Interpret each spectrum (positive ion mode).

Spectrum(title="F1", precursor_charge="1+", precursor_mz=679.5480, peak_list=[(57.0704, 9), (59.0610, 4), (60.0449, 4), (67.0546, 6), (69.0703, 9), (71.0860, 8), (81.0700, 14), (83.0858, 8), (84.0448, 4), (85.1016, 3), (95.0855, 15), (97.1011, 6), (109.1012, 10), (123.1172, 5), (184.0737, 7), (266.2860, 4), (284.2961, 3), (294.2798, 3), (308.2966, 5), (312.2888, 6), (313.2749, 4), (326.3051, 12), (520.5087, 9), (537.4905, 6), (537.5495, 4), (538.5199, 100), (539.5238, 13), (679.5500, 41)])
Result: Fragments with one fitting formula: 109.1012 C8H13+, 97.1011 C7H13+, 95.0855 C7H11+, 83.0858 C6H11+, 81.0700 C6H9+, 71.0860 C5H11+, 69.0703 C5H9+, 67.0546 C5H7+, 57.0704 C4H9+. Formula: undetermined. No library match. RT 461 s.

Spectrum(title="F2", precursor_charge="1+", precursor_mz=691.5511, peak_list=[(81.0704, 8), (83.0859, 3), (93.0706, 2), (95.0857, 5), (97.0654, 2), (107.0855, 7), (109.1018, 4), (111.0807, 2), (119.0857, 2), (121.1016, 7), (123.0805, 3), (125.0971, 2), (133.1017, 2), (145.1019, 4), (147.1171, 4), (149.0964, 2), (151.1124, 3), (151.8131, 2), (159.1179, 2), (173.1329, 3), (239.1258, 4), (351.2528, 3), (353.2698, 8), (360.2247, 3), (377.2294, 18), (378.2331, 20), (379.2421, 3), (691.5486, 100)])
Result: Fragments with one fitting formula: 173.1329 C13H17+, 159.1179 C12H15+, 151.1124 C10H15O+, 149.0964 C10H13O+, 147.1171 C11H15+, 145.1019 C11H13+, 119.0857 C9H11+, 111.0807 C7H11O+, 109.1018 C8H13+, 107.0855 C8H11+, 97.0654 C6H9O+, 95.0857 C7H11+, 93.0706 C7H9+, 83.0859 C6H11+, 81.0704 C6H9+. Formula: undetermined. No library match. RT 448 s.

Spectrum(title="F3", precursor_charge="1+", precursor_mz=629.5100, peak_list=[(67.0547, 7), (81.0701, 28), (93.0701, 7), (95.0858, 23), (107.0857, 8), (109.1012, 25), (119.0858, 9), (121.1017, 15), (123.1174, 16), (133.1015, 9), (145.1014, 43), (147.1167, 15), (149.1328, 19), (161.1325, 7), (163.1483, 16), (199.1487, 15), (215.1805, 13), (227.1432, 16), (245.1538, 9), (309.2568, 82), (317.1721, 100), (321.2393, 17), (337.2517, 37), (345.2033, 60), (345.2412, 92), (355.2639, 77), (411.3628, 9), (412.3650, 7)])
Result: Fragments with one fitting formula: 163.1483 C12H19+, 161.1325 C12H17+, 149.1328 C11H17+, 147.1167 C11H15+, 145.1014 C11H13+, 123.1174 C9H15+, 119.0858 C9H11+, 109.1012 C8H13+, 107.0857 C8H11+, 95.0858 C7H11+, 93.0701 C7H9+, 81.0701 C6H9+, 67.0547 C5H7+. Formula candidates: C35H69N2O7+ 0.45. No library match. RT 456 s.

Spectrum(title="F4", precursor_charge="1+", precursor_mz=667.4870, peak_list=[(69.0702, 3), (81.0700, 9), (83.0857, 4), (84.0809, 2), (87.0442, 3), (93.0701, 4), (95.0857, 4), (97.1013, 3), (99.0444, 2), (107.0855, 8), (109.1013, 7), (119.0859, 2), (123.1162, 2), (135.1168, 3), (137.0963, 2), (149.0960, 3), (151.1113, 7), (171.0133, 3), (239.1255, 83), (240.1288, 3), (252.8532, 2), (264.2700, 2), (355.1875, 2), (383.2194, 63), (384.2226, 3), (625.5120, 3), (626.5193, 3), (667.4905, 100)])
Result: Fragments with one fitting formula: 109.1013 C8H13+, 107.0855 C8H11+, 81.0700 C6H9+. Formula: undetermined. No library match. RT 458 s.

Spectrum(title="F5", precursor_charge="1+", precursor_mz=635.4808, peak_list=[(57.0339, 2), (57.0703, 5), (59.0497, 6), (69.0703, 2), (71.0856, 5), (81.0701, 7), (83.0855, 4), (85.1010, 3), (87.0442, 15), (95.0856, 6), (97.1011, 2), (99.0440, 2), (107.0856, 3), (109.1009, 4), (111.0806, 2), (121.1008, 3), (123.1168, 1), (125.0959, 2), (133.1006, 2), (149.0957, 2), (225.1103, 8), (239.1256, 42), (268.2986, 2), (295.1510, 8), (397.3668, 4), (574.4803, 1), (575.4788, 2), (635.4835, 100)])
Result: Fragments with one fitting formula: 109.1009 C8H13+, 107.0856 C8H11+, 95.0856 C7H11+, 87.0442 C4H7O2+, 85.1010 C6H13+, 83.0855 C6H11+, 81.0701 C6H9+, 71.0856 C5H11+, 59.0497 C3H7O+, 57.0703 C4H9+. Formula: undetermined. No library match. RT 448 s.

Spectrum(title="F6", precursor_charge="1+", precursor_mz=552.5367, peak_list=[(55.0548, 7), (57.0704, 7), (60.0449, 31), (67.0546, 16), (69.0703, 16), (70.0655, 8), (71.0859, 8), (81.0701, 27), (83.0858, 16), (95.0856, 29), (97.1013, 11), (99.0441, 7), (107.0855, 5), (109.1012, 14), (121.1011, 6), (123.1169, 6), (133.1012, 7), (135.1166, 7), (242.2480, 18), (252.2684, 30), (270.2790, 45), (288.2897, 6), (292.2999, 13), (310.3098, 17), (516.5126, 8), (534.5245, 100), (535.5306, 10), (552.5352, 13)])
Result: Tentative composition C35H70NO3+. RT 458 s.
Assigned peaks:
- 55.0548 C4H7+
- 57.0704 C4H9+
- 60.0449 C2H6NO+
- 67.0546 C5H7+
- 69.0703 C5H9+
- 70.0655 C4H8N+
- 71.0859 C5H11+
- 81.0701 C6H9+
- 83.0858 C6H11+
- 95.0856 C7H11+
- 97.1013 C7H13+
- 99.0441 C5H7O2+
- 107.0855 C8H11+
- 109.1012 C8H13+
- 123.1169 C9H15+
- 242.2480 C15H32NO+
- 252.2684 C17H34N+
- 270.2790 C17H36NO+
- 288.2897 C17H38NO2+
- 292.2999 C20H38N+
- 310.3098 C20H40NO+
- 516.5126 C35H66NO+ (loss of 2 H2O)
- 534.5245 C35H68NO2+ (loss of H2O)
- 552.5352 C35H70NO3+ precursor

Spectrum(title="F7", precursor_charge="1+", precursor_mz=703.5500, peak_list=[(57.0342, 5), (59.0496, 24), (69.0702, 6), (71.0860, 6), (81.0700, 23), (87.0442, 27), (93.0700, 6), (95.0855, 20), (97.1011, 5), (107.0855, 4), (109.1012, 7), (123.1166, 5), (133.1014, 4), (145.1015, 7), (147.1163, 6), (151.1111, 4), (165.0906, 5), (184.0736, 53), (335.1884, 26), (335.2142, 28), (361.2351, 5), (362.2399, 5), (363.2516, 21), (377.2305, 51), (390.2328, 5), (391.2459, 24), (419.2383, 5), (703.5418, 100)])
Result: Fragments with one fitting formula: 147.1163 C11H15+, 145.1015 C11H13+, 123.1166 C9H15+, 109.1012 C8H13+, 107.0855 C8H11+, 97.1011 C7H13+, 95.0855 C7H11+, 93.0700 C7H9+, 87.0442 C4H7O2+, 81.0700 C6H9+, 71.0860 C5H11+, 69.0702 C5H9+, 59.0496 C3H7O+, 57.0342 C3H5O+. Formula: undetermined. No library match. RT 449 s.

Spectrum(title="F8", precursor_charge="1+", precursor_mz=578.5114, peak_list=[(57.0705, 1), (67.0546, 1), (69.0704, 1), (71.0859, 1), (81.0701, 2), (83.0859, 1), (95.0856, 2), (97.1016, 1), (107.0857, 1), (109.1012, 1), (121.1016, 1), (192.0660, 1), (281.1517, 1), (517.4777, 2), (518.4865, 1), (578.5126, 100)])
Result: Likely formula C36H64O4 ([M+NH4]+, ion C36H68NO4+). This scan alone may not settle the call. RT 459 s.
Assigned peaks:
- 57.0705 C4H9+
- 67.0546 C5H7+
- 69.0704 C5H9+
- 71.0859 C5H11+
- 81.0701 C6H9+
- 83.0859 C6H11+
- 95.0856 C7H11+
- 97.1016 C7H13+
- 107.0857 C8H11+
- 109.1012 C8H13+
- 578.5126 C36H68NO4+ precursor

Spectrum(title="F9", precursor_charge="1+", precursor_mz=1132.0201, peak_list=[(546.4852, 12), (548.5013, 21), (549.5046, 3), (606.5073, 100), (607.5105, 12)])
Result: Tentative composition C70H135N2O8+. This ion alone may not settle the call. Much of the strong signal is not assigned to this ion. RT 459 s.

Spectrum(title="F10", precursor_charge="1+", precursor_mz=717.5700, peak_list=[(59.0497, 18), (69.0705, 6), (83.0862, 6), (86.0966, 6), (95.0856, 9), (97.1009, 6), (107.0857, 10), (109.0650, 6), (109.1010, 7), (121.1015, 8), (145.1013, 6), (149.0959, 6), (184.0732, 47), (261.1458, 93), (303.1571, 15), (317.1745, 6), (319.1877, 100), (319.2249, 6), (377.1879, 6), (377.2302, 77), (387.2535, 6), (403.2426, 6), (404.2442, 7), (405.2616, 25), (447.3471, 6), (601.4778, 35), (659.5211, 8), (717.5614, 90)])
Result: Fragments with one fitting formula: 145.1013 C11H13+, 109.1010 C8H13+, 109.0650 C7H9O+, 107.0857 C8H11+, 97.1009 C7H13+, 95.0856 C7H11+, 86.0966 C5H12N+, 83.0862 C6H11+, 69.0705 C5H9+, 59.0497 C3H7O+. Formula: undetermined. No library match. RT 455 s.

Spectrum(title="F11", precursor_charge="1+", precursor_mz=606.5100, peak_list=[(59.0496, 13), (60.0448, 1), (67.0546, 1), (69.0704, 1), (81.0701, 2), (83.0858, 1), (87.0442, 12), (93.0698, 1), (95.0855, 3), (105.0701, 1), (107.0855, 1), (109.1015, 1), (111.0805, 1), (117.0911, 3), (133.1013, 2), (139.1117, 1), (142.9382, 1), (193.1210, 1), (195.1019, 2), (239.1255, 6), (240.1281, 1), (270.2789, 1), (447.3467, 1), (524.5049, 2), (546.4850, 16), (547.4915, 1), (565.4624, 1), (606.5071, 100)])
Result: Tentative composition C35H69NNaO5+. RT 451 s.
Assigned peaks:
- 59.0496 C3H7O+
- 60.0448 C2H6NO+
- 67.0546 C5H7+
- 69.0704 C5H9+
- 81.0701 C6H9+
- 83.0858 C6H11+
- 87.0442 C4H7O2+
- 93.0698 C7H9+
- 95.0855 C7H11+
- 105.0701 C8H9+
- 107.0855 C8H11+
- 109.1015 C8H13+
- 111.0805 C7H11O+
- 117.0911 C6H13O2+
- 139.1117 C9H15O+
- 193.1210 C10H18NaO2+
- 195.1019 C11H15O3+
- 239.1255 C11H20NaO4+
- 270.2789 C17H36NO+
- 447.3467 C26H48NaO4+
- 524.5049 C33H66NO3+ (loss of C2H3NaO2)
- 546.4850 C33H65NNaO3+ (loss of C2H4O2)
- 606.5071 C35H69NNaO5+ precursor

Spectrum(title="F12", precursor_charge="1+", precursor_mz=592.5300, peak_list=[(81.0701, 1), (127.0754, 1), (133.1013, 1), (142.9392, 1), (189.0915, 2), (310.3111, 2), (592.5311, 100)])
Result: The ion is C35H71NNaO4+. This ion alone may not settle the call. RT 446 s.
Assigned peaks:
- 81.0701 C6H9+
- 127.0754 C7H11O2+
- 310.3111 C20H40NO+
- 592.5311 C35H71NNaO4+ precursor

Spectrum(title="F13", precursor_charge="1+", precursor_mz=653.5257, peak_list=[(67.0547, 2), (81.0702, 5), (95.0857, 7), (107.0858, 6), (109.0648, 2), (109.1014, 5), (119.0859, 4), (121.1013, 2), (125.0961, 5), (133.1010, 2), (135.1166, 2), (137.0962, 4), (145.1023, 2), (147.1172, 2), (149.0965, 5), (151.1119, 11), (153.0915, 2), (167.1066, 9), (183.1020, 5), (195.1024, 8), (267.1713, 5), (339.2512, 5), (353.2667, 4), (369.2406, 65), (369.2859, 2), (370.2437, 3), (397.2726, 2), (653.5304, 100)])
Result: Fragments with one fitting formula: 149.0965 C10H13O+, 119.0859 C9H11+, 109.1014 C8H13+, 107.0858 C8H11+, 95.0857 C7H11+, 81.0702 C6H9+. Formula: undetermined. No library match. RT 453 s.

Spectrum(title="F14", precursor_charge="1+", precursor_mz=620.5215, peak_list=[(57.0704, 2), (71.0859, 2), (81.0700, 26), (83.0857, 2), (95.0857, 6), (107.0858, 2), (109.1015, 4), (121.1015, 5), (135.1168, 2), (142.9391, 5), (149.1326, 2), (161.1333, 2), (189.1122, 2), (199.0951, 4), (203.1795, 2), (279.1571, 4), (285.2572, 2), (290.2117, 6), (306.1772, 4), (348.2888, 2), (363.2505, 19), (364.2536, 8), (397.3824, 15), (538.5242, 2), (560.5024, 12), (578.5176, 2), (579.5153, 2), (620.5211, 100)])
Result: Losses from the precursor: C2H4O2 to 560.5024. Fragments with one fitting formula: 161.1333 C12H17+, 149.1326 C11H17+, 109.1015 C8H13+, 107.0858 C8H11+, 95.0857 C7H11+, 83.0857 C6H11+, 81.0700 C6H9+, 71.0859 C5H11+, 57.0704 C4H9+. Formula: undetermined. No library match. RT 458 s.

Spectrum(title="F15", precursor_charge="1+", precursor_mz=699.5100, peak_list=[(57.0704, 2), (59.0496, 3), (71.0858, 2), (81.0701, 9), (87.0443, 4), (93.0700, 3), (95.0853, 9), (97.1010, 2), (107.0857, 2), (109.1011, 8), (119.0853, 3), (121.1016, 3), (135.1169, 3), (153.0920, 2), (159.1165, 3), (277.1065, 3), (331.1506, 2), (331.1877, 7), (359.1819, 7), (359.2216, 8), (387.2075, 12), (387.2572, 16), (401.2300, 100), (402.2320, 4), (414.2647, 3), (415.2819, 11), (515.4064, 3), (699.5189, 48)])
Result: Fragments with one fitting formula: 109.1011 C8H13+, 95.0853 C7H11+, 81.0701 C6H9+. Formula: undetermined. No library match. RT 457 s.

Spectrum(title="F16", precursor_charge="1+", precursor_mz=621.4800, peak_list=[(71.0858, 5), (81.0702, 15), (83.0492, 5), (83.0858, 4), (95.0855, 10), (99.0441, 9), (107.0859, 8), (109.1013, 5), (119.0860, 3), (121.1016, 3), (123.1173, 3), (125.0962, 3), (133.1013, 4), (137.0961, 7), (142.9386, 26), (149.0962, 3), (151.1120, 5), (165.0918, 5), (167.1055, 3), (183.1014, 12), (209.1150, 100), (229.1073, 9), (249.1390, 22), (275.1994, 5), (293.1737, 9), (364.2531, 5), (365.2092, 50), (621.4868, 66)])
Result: Fragments with one fitting formula: 109.1013 C8H13+, 107.0859 C8H11+, 95.0855 C7H11+, 81.0702 C6H9+. Formula: undetermined. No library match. RT 450 s.

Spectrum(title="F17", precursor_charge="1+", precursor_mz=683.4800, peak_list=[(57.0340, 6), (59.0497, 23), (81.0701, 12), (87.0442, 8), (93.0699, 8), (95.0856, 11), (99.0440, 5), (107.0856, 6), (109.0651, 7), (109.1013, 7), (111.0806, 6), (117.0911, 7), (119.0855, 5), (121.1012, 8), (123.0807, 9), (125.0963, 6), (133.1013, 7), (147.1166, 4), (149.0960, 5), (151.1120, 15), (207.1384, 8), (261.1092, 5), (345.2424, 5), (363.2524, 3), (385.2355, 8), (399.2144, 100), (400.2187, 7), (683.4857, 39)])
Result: Fragments with one fitting formula: 151.1120 C10H15O+, 119.0855 C9H11+, 109.1013 C8H13+, 109.0651 C7H9O+, 107.0856 C8H11+, 95.0856 C7H11+, 93.0699 C7H9+, 87.0442 C4H7O2+, 81.0701 C6H9+, 59.0497 C3H7O+, 57.0340 C3H5O+. Formula: undetermined. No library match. RT 443 s.

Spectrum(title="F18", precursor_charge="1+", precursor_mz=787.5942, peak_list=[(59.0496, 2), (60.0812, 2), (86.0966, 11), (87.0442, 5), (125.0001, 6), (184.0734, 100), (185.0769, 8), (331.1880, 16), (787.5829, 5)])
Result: Fragments with one fitting formula: 87.0442 C4H7O2+, 86.0966 C5H12N+. Formula: undetermined. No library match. RT 456 s.

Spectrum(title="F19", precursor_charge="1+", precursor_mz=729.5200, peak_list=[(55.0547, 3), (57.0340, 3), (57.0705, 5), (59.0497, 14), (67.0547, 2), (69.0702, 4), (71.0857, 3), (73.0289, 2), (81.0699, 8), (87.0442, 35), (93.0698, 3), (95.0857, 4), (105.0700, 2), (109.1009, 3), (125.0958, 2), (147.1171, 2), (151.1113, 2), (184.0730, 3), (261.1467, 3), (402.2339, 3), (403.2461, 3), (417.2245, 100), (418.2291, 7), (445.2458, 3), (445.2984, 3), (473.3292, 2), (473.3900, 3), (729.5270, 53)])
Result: Fragments with one fitting formula: 87.0442 C4H7O2+, 81.0699 C6H9+, 59.0497 C3H7O+. Formula: undetermined. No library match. RT 456 s.

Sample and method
Organism: Homo sapiens
Acquired on: Q Exactive
Study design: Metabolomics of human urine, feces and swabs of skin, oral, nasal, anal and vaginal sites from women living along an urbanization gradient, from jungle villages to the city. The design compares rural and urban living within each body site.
Method: C18 positive ESI, Q Exactive
Extract: ethanol-water (9:1)
Clinical group: healthy
Material: feces
Data set: Amerindians UrbanizationGradient
Repository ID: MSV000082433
